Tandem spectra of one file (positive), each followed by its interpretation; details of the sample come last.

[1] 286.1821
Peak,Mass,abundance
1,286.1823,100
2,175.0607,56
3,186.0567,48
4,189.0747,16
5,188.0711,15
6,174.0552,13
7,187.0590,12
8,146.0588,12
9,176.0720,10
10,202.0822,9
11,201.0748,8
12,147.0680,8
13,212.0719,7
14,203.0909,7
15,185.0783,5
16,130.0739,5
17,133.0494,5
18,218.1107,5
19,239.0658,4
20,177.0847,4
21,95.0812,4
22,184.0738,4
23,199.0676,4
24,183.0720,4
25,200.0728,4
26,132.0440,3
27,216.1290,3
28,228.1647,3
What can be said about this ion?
Ion formula probably C18H24NO2+. Elutes at 5.7 min.
Annotated peaks: 132.0440 C8H6NO+ | 146.0588 C9H8NO+ | 174.0552 C10H8NO2+ | 176.0720 C10H10NO2+ | 184.0738 C12H10NO+ | 186.0567 C11H8NO2+ | 188.0711 C11H10NO2+ loss of C7H14 | 200.0728 C12H10NO2+ loss of C6H14 | 286.1823 C18H24NO2+ (precursor)
Candidates for C18H23NO2 [M+H]+, with the chance of each: 1-hydroxy-2-(non-1-en-1-yl)quinolin-4-one, CCCCCCCC=Cc1cc(=O)c2ccccc2n1O 0.31 | something else 0.69

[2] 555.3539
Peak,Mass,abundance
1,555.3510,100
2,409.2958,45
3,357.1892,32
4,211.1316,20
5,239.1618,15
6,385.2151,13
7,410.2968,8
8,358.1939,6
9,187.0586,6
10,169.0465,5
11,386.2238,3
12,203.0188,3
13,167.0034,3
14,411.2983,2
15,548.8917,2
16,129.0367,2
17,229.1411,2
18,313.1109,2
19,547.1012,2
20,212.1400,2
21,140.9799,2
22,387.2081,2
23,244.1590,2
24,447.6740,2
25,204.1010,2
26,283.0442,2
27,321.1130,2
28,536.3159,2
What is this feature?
[M+Na]+ of C28H52O9; a weak lead is CCCCCCCCCC(CC(=O)O)OC(=O)CC(CCCCCCC)OC1OC(C)C(O)C(O)C1O or something close to it. Elutes at 5.8 min.
Annotated peaks: 169.0465 C6H10NaO4+ | 203.0188 C7H7O7+ | 385.2151 C18H34NaO7+ | 555.3510 C28H52NaO9+ (precursor)
Candidates for C28H52O9 [M+Na]+, with the chance of each: CCCCCCCCCC(CC(=O)O)OC(=O)CC(CCCCCCC)OC1OC(C)C(O)C(O)C1O 0.40 | CCCCCCCCCC(CC(=O)OC(CCCCCCC)CC(=O)O)OC1OC(C)C(O)C(O)C1O 0.15 | something else 0.45

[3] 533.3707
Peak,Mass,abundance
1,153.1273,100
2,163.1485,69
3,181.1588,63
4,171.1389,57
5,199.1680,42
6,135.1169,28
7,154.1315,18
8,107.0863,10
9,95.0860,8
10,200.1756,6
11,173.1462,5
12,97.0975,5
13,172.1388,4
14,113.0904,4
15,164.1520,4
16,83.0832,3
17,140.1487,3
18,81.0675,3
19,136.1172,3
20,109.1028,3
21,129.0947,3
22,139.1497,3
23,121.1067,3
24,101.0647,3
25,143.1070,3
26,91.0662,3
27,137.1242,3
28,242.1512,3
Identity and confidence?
[M+H]+ of C28H52O9; a weak lead is CCCCCCCCCC(CC(=O)OC(CCCCCCC)CC(=O)O)OC1OC(C)C(O)C(O)C1O or something close to it. Likely class: Fatty Acyls. Elutes at 5.8 min.
Annotated peaks: 95.0860 C7H11+ | 107.0863 C8H11+ | 135.1169 C10H15+ | 153.1273 C10H17O+ | 163.1485 C12H19+ | 171.1389 C10H19O2+ | 181.1588 C12H21O+ | 199.1680 C12H23O2+
Candidates for C28H52O9 [M+H]+, with the chance of each: CCCCCCCCCC(CC(=O)OC(CCCCCCC)CC(=O)O)OC1OC(C)C(O)C(O)C1O 0.26 | CCCCCCCCCC(CC(=O)O)OC(=O)CC(CCCCCCC)OC1OC(C)C(O)C(O)C1O 0.18 | something else 0.56

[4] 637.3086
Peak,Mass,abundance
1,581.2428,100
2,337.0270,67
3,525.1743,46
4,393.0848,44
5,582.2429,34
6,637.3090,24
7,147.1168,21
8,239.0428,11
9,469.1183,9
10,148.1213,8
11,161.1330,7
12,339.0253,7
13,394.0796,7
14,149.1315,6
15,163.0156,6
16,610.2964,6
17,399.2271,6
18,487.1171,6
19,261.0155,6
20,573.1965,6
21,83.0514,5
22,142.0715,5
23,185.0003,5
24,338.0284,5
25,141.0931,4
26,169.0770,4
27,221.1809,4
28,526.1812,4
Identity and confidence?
Ion formula probably C33H51O8P2+. Elutes at 6.3 min.
Annotated peaks: 147.1168 C11H15+ | 149.1315 C11H17+ | 161.1330 C12H17+ | 163.0156 C5H8O4P+ | 185.0003 C7H6O4P+ | 239.0428 C4H17O7P2+ | 393.0848 C15H23O8P2+ | 399.2271 C21H36O5P+ | 469.1183 C21H27O8P2+ | 525.1743 C25H35O8P2+ | 581.2428 C29H43O8P2+ loss of C4H8 | 637.3090 C33H51O8P2+ (precursor)
Candidates for C33H50O8P2 [M+H]+, with the chance of each: CC(C)(C)c1ccc(OP2(=O)OCC3(CO2)COP(=O)(Oc2ccc(C(C)(C)C)cc2C(C)(C)C)OC3)c(C(C)(C)C)c1 0.47 | something else 0.53

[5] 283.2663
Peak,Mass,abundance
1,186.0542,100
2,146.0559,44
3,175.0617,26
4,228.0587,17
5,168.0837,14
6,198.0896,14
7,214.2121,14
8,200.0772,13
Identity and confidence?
Ion formula probably C18H35O2+. A better scan would help confirm this. Much of the strong signal is not assigned to this ion. Elutes at 6.5 min.

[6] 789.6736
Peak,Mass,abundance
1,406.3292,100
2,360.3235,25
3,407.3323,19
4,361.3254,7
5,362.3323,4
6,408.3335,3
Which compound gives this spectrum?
Ion formula probably C46H90N2NaO6+. Elutes at 6.5 min.

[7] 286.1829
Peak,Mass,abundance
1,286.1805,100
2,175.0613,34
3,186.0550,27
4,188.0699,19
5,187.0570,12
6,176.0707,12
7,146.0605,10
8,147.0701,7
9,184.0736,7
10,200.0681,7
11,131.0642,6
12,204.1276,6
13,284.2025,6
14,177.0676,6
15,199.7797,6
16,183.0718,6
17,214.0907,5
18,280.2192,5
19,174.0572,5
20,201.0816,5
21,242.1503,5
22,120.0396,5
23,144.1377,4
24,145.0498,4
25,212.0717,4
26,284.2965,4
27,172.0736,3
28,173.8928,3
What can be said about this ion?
Likely calcium adduct ion: CaC15H29NNa+. Elutes at 6.6 min.

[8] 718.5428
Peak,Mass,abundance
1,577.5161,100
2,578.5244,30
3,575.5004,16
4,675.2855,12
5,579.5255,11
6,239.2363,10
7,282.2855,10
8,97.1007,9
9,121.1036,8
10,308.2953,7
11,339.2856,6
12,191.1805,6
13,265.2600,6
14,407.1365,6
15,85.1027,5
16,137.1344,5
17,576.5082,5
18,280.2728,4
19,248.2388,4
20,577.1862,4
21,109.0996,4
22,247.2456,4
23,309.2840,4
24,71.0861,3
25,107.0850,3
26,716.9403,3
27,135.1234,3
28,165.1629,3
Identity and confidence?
Likely the lipid PE 34:1 (C39H76NO8P, [M+H]+). Elutes at 6.7 min.
Annotated peaks: 85.1027 C6H13+ | 97.1007 C7H13+ | 191.1805 C14H23+ | 239.2363 C16H31O+ | 308.2953 C20H38NO+ | 339.2856 C21H39O3+ | 576.5082 C33H71NO4P+ | 577.5161 C37H69O4+ | 578.5244 C33H73NO4P+

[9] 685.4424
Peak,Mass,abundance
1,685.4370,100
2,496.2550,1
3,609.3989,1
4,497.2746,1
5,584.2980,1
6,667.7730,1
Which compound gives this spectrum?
Ion formula probably C42H63NaO4P+. This ion alone may not settle the call. Elutes at 7.1 min.

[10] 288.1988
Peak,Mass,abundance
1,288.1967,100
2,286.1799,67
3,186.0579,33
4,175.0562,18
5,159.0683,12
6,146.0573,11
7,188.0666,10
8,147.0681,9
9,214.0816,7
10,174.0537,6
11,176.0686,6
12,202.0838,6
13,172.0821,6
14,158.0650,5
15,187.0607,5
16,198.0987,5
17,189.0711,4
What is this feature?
Ion formula probably C18H26NO2+. A better scan would help confirm this. Elutes at 7.1 min.

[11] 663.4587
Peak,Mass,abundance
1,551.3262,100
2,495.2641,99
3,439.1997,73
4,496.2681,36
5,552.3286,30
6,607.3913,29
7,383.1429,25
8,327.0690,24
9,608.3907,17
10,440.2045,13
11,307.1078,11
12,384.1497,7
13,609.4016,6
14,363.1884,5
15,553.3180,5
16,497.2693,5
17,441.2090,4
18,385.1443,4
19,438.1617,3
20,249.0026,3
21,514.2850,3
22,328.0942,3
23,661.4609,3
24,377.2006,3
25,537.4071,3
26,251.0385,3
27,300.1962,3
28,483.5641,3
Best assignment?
Likely Tris(2,4-di-tert-butylphenyl)phosphate, CC(C)(C)c1ccc(OP(=O)(Oc2ccc(C(C)(C)C)cc2C(C)(C)C)Oc2ccc(C(C)(C)C)cc2C(C)(C)C)c(C(C)(C)C)c1 (C42H63O4P, [M+H]+). Elutes at 7.2 min.
Annotated peaks: 307.1078 C16H20O4P+ | 383.1429 C22H24O4P+ | 439.1997 C26H32O4P+ | 495.2641 C30H40O4P+ | 551.3262 C34H48O4P+ | 607.3913 C38H56O4P+ loss of C4H8 | 609.4016 C38H58O4P+ loss of C4H6
Candidates for C42H63O4P [M+H]+, with the chance of each: Tris(2,4-di-tert-butylphenyl)phosphate, CC(C)(C)c1ccc(OP(=O)(Oc2ccc(C(C)(C)C)cc2C(C)(C)C)Oc2ccc(C(C)(C)C)cc2C(C)(C)C)c(C(C)(C)C)c1 0.82 | something else 0.18

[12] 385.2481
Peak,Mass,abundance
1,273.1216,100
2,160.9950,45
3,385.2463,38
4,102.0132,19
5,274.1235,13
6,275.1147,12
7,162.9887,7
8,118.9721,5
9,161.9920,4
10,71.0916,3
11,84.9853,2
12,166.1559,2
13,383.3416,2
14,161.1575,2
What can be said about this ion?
Ion C19H37N4S2+, likely [M+H]+ of C19H36N4S2; structure open. Elutes at 7.2 min.
Annotated peaks: 118.9721 C2H3N2S2+ | 273.1216 C11H21N4S2+ | 385.2463 C19H37N4S2+ (precursor)
Candidates for C19H36N4S2 [M+H]+, with the chance of each: 6-(dioctylamino)-1H-1,3,5-triazine-2,4-dithione, CCCCCCCCN(CCCCCCCC)c1nc(=S)[nH]c(=S)[nH]1 0.10 | 6-[bis(2-ethylhexyl)amino]-1H-1,3,5-triazine-2,4-dithione, CCCCC(CC)CN(CC(CC)CCCC)c1nc(=S)[nH]c(=S)[nH]1 0.06 | something else 0.84

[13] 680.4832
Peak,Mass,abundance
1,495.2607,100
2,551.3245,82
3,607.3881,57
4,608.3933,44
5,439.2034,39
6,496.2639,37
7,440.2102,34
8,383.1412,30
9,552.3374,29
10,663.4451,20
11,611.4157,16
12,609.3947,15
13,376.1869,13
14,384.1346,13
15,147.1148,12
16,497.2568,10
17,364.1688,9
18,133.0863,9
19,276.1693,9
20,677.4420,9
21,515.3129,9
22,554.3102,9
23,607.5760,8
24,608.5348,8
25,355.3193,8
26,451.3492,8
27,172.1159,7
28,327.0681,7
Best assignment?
Ion formula probably C42H67NO4P+. Elutes at 7.2 min.
Annotated peaks: 276.1693 C13H27NO3P+ | 383.1412 C22H24O4P+ | 384.1346 C21H23NO4P+ | 439.2034 C26H32O4P+ | 495.2607 C30H40O4P+ | 551.3245 C34H48O4P+ | 607.3881 C38H56O4P+ loss of C4H11N | 608.3933 C37H55NO4P+ loss of C5H12 | 611.4157 C38H60O4P+ loss of C4H7N

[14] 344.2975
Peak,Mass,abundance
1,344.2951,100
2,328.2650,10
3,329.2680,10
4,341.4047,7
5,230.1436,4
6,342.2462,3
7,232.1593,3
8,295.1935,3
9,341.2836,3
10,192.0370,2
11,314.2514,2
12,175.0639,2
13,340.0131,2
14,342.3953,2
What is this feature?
Ion formula probably C23H38NO+. A better scan would help confirm this. Elutes at 7.3 min.

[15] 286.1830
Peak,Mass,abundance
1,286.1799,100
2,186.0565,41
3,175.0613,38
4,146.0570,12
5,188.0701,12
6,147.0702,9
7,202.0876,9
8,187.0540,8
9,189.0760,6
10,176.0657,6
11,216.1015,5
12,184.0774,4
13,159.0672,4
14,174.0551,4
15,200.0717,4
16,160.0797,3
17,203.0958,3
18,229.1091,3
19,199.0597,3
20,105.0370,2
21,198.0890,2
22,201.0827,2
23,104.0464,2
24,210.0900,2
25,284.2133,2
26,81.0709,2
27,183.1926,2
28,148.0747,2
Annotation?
Likely calcium adduct ion: CaC15H29NNa+. Elutes at 7.4 min.

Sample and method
Organism or sample type: Pseudomonas aeruginosa
Mass spectrometer: microTOF LC
Strain: PA14
Genotype: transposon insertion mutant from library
Extract: ethyl acetate/methanol
Dataset: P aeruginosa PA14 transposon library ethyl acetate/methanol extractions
